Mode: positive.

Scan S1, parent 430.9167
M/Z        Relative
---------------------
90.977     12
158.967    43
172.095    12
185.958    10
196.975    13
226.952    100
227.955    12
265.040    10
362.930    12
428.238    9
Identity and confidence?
Likely inorganic or metal-containing ion. A better scan would help confirm this. (p = 0.76). RT 14.5 min.

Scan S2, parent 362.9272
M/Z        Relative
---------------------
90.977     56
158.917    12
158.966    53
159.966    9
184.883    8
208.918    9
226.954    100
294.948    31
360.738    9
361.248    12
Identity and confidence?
Likely inorganic or metal-containing ion. (p = 0.80). RT 14.5 min.

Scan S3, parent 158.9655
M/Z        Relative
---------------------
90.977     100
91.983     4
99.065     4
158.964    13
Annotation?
Probably not a sample metabolite as such: salt cluster ion, C2H2O4Na3+. A better scan would help confirm this. (p = 0.92). RT 14.5 min.

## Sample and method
Organism or sample type: Citrus sinensis
MS platform: maXis 4G
Preparation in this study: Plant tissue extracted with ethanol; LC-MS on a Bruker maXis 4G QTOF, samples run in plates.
Sample: health: Survivor; genotype: rootstock: Swingle; hlb disease rating: 1; material: Budwood; strain: Hamlin
Dataset: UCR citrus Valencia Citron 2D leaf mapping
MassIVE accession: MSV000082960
